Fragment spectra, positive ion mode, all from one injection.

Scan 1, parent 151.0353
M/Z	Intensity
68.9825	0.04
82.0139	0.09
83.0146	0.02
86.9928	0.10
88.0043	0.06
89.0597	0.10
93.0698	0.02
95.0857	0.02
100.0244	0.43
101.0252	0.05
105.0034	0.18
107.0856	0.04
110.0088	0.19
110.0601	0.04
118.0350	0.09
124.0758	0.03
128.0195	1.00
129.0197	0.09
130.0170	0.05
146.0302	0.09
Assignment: Reads as magnesium adduct ion (MgC5H7N2O2+). It comes off at 5.7 min.

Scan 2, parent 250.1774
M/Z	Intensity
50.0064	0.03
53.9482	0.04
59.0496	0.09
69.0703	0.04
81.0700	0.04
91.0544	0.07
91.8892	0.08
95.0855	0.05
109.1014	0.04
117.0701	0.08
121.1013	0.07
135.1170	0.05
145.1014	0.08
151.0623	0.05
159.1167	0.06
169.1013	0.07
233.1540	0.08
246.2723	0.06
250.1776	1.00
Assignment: Likely formula C13H25NO2 ([M+Na]+, ion C13H25NNaO2+). This ion alone may not settle the call. It comes off at 5.7 min.

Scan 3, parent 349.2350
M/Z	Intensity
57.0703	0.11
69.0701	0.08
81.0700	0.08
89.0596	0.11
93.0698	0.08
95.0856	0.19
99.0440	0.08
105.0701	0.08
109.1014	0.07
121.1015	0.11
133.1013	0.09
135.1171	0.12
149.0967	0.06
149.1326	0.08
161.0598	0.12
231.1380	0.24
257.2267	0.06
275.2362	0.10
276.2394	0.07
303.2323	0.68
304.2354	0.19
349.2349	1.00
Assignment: The ion is C19H34NaO4+. This ion alone may not settle the call. It comes off at 5.7 min.

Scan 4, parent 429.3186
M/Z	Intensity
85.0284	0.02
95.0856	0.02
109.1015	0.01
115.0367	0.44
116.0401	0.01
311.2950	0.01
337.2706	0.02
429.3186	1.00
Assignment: Main product ions: 115.0367 C3H8NaO3+, 85.0284 C4H5O2+. Likely formula C22H46O6 ([M+Na]+, ion C22H46NaO6+). It comes off at 5.7 min.

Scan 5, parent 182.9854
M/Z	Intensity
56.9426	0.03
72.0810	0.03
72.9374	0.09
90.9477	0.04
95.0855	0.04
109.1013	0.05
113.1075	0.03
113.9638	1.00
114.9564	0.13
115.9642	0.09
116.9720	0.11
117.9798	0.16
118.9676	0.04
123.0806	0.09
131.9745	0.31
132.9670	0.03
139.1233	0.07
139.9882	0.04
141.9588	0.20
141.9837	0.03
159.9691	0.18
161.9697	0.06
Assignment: Reads as inorganic or metal-containing ion. It comes off at 5.8 min.

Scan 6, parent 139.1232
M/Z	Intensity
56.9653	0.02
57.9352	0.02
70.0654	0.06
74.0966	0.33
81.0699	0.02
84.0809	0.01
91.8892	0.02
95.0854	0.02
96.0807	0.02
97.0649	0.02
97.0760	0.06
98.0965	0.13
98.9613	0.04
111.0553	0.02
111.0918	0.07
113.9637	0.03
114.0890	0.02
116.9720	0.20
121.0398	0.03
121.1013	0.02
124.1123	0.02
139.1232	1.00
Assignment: Mass differences fit C2H4 to 111.0918, C3H6 to 97.0760. Best ion formula, uncertain: C8H15N2+. A better scan would help confirm this. It comes off at 5.8 min.

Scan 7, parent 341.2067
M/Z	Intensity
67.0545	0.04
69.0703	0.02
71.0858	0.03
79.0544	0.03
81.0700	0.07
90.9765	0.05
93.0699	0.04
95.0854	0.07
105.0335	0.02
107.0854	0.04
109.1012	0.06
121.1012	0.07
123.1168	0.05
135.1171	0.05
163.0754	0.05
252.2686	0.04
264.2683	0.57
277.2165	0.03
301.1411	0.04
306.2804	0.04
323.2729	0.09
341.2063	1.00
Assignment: Fragments with one fitting formula: 121.1012 C9H13+, 95.0854 C7H11+, 81.0700 C6H9+. It comes off at 5.8 min.

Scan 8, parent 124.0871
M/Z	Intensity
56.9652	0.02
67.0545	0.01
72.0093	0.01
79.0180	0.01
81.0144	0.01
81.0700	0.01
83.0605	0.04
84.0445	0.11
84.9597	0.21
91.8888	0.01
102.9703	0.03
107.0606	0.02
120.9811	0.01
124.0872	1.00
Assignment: Best ion formula, uncertain: C6H10N3+. This spectrum alone may not be enough to confirm it. It comes off at 5.8 min.

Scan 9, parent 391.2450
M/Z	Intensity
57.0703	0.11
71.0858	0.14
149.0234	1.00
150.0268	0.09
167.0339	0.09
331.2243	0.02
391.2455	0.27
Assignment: Fragments with one fitting formula: 71.0858 C5H11+, 57.0703 C4H9+. Candidate ion formulas, none certain: C21H36NaO5+ (90% of fragment height). It comes off at 5.8 min.

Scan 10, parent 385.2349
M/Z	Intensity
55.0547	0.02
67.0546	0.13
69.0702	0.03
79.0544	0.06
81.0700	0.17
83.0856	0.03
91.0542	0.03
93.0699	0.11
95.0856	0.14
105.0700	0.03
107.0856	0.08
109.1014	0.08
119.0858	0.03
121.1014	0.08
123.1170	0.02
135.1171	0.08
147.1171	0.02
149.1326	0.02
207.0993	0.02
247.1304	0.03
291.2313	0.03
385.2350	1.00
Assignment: Fragment formulas: 95.0856 C7H11+, 93.0699 C7H9+, 81.0700 C6H9+, 67.0546 C5H7+. Likely formula C22H34O4 ([M+Na]+, ion C22H34NaO4+). It comes off at 5.9 min.

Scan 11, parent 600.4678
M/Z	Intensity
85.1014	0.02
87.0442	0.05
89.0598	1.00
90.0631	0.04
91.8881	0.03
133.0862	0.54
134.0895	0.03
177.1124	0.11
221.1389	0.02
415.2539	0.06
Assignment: Fragment formulas: 415.2539 C18H39O10+, 177.1124 C8H17O4+, 133.0862 C6H13O3+, 89.0598 C4H9O2+. Likely Polidocanol, CCCCCCCCCCCCOCCOCCOCCOCCOCCOCCOCCOCCOCCO or a close isomer (C30H62O10, [M+NH4]+). Likely class: Organooxygen compounds. It comes off at 5.9 min.
Candidates for C30H62O10 [M+NH4]+, with the chance of each: 0.85 Polidocanol, CCCCCCCCCCCCOCCOCCOCCOCCOCCOCCOCCOCCOCCO; 0.15 none of these

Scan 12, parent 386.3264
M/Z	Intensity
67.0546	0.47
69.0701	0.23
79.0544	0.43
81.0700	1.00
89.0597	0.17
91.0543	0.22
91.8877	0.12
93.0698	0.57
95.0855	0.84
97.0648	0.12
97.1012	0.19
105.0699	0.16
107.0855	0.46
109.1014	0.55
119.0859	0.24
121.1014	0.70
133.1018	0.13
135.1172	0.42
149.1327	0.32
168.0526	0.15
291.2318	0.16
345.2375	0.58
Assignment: Peaks explained: 121.1014 C9H13+, 109.1014 C8H13+, 95.0855 C7H11+, 93.0698 C7H9+, 81.0700 C6H9+, 67.0546 C5H7+. Best ion formula, uncertain: C22H44NO4+. It comes off at 5.9 min.

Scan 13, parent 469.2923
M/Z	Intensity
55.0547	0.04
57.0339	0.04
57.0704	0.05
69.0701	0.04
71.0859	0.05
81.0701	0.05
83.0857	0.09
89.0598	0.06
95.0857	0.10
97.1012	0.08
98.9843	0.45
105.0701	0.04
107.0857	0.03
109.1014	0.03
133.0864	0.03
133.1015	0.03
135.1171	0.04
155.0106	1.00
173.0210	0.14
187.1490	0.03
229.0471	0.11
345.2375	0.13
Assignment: Fragment formulas: 173.0210 C3H10O6P+, 155.0106 C3H8O5P+, 98.9843 H4O4P+. Likely the lipid LPG O-16:1 (C22H45O8P, [M+H]+). It comes off at 5.9 min.

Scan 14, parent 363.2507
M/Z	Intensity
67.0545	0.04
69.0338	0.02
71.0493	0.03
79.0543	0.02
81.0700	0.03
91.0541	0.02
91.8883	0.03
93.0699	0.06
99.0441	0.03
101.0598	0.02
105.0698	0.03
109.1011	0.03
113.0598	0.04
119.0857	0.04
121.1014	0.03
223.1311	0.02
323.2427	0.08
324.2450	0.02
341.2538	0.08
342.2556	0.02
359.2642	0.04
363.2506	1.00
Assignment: Likely formula C20H36O4 ([M+Na]+, ion C20H36NaO4+). A better scan would help confirm this. It comes off at 5.9 min.

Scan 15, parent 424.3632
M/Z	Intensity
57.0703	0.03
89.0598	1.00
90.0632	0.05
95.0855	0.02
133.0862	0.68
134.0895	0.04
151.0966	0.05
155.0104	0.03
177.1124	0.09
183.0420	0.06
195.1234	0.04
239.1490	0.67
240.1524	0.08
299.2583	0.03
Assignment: Assigned ions: 239.1490 C10H23O6+, 195.1234 C8H19O5+, 151.0966 C6H15O4+. Likely Laureth-5, CCCCCCCCCCCCOCCOCCOCCOCCOCCO or a close isomer (C22H46O6, [M+NH4]+). Likely class: Organooxygen compounds. It comes off at 6.0 min.
Candidates for C22H46O6 [M+NH4]+, with the chance of each: 0.49 Laureth-5, CCCCCCCCCCCCOCCOCCOCCOCCOCCO; 0.17 CCCCCCCCCCC(C)OCCOCCOCCOCCOCCO; 0.09 CCCCCCCCCC(CC)OCCOCCOCCOCCOCCO; 0.04 CCCCCCCC(CCCC)OCCOCCOCCOCCOCCO; 0.21 none of these

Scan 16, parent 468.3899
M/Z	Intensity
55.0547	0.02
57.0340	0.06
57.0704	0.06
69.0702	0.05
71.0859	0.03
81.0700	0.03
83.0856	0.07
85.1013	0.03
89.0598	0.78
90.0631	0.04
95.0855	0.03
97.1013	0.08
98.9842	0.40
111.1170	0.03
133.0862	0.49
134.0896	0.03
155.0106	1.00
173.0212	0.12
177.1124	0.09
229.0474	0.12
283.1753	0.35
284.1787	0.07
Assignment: Main product ions: 283.1753 C12H27O7+, 97.1013 C7H13+, 83.0856 C6H11+. Likely formula C24H50O7 ([M+NH4]+, ion C24H54NO7+). It comes off at 6.0 min.

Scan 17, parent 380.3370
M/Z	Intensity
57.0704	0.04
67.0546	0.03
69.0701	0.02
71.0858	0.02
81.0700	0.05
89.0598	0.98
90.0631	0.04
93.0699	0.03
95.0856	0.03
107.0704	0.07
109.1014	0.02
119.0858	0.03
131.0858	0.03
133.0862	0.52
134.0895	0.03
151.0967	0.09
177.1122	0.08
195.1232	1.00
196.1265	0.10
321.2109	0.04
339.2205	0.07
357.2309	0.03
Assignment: Fragments: 195.1232 C8H19O5+, 151.0967 C6H15O4+, 107.0704 C4H11O3+, 81.0700 C6H9+, 57.0704 C4H9+. Tentatively 3,6,9,12-Tetraoxatetracosan-1-ol, CCCCCCCCCCCCOCCOCCOCCOCCO or a related isomer (C20H42O5, [M+NH4]+). Likely class: Organooxygen compounds. It comes off at 6.0 min.
Candidates for C20H42O5 [M+NH4]+, with the chance of each: 0.68 3,6,9,12-Tetraoxatetracosan-1-ol, CCCCCCCCCCCCOCCOCCOCCOCCO; 0.09 2-[2-[2-(2-dodecan-2-yloxyethoxy)ethoxy]ethoxy]ethanol, CCCCCCCCCCC(C)OCCOCCOCCOCCO; 0.06 2-[2-[2-(2-dodecan-3-yloxyethoxy)ethoxy]ethoxy]ethanol, CCCCCCCCCC(CC)OCCOCCOCCOCCO; 0.17 none of these

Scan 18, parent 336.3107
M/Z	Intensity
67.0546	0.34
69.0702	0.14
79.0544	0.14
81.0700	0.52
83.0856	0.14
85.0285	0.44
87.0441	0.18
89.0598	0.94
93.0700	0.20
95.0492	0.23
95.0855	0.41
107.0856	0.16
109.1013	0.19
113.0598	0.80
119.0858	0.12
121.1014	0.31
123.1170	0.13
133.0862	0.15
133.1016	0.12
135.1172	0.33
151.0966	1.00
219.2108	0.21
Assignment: Peaks explained: 151.0966 C6H15O4+, 113.0598 C6H9O2+, 85.0285 C4H5O2+, 81.0700 C6H9+. Tentatively Triethylene Glycol Monododecyl Ether, CCCCCCCCCCCCOCCOCCOCCO or a related isomer (C18H38O4, [M+NH4]+). It comes off at 6.0 min.
Candidates for C18H38O4 [M+NH4]+, with the chance of each: 0.20 Triethylene Glycol Monododecyl Ether, CCCCCCCCCCCCOCCOCCOCCO; 0.80 none of these

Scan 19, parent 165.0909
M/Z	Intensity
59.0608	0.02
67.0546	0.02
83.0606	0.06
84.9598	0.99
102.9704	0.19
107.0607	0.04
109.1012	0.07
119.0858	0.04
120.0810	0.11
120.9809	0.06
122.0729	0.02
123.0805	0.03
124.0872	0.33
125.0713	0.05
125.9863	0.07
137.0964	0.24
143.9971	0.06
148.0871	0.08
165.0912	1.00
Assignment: Mass differences fit CO to 137.0964. Fragments with one fitting formula: 137.0964 C9H13O+, 124.0872 C6H10N3+, 120.0810 C8H10N+. It comes off at 6.0 min.

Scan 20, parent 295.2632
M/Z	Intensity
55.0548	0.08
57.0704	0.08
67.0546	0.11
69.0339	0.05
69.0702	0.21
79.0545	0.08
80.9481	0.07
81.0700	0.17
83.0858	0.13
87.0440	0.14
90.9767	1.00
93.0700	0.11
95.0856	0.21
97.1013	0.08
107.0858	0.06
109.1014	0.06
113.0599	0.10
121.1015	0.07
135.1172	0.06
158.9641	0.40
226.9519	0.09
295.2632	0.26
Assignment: Assigned ions: 95.0856 C7H11+, 87.0440 C4H7O2+, 81.0700 C6H9+, 69.0702 C5H9+. Best ion formula, uncertain: C19H35O2+. It comes off at 6.1 min.

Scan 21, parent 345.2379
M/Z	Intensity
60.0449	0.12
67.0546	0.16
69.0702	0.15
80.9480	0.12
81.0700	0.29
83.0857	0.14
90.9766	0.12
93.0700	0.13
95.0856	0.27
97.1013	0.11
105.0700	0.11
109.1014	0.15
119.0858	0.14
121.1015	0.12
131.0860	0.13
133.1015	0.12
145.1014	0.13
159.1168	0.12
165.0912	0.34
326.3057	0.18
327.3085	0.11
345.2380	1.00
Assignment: Fragments with one fitting formula: 95.0856 C7H11+, 81.0700 C6H9+, 67.0546 C5H7+. Candidate ion formulas, none certain: C17H33N2O5+ (81% of fragment height). It comes off at 6.1 min.

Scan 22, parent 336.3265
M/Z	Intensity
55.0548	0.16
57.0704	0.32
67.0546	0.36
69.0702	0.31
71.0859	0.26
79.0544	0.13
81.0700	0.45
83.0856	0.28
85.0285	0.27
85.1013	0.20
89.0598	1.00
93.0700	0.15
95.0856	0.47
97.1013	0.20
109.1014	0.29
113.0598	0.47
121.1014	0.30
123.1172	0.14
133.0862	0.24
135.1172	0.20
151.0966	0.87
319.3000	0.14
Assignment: Mass differences fit NH3 to 319.3000. The ion is C22H42NO+. A better scan would help confirm this. It comes off at 6.1 min.

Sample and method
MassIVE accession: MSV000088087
